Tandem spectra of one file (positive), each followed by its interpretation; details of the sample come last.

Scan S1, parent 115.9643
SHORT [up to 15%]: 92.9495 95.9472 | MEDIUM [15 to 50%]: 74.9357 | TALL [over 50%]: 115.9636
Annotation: Reads as inorganic or metal-containing ion. RT = 720 s

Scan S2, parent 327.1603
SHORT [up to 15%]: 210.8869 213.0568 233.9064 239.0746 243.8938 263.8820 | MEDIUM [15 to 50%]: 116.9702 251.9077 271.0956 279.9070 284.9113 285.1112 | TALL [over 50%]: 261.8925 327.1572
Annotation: Ion formula probably C20H23O4+. A better scan would help confirm this. Much of the strong signal is not assigned to this ion. RT = 722 s

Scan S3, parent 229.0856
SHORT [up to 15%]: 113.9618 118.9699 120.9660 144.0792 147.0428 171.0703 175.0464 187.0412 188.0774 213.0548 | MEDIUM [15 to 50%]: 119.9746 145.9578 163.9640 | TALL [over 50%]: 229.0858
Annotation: Ion formula probably C14H13O3+. A better scan would help confirm this. RT = 724 s

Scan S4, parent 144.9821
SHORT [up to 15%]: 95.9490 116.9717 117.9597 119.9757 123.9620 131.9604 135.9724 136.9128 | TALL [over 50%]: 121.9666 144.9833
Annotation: Reads as inorganic or metal-containing ion. RT = 725 s

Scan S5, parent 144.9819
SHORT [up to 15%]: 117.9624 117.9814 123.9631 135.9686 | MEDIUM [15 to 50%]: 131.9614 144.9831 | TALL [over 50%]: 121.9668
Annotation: Reads as inorganic or metal-containing ion. RT = 726 s

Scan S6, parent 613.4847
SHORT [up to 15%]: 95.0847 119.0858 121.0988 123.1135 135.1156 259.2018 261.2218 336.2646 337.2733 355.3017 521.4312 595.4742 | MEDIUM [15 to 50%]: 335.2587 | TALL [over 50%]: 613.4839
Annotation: Ion formula probably C39H65O5+. RT = 727 s.
Fragment ions: 613.4839 C39H65O5+ precursor; 595.4742 C39H63O4+ (H2O lost); 521.4312 C36H57O2+ (C3H8O3 lost); 355.3017 C25H39O+; 337.2733 C21H37O3+; 335.2587 C21H35O3+; 261.2218 C18H29O+; 135.1156 C10H15+; 119.0858 C9H11+; 95.0847 C7H11+

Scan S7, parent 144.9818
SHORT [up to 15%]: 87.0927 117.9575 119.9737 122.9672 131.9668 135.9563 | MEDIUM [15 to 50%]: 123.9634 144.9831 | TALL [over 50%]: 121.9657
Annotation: Reads as inorganic or metal-containing ion. RT = 728 s

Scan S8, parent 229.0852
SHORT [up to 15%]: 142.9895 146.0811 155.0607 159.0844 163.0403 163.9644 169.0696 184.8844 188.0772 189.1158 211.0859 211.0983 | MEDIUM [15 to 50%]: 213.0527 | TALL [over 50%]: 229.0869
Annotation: Ion formula C14H13O3+; adduct and structure open. A better scan would help confirm this. RT = 728 s

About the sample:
Organism: Citrus sinensis
Instrument: maXis 4G
Preparation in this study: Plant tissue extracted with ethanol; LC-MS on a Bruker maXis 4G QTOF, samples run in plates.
Sample: genotype: rootstock: Swingle; strain: Hamlin; material: Budwood; hlb disease rating: 3; health: Sick
Project: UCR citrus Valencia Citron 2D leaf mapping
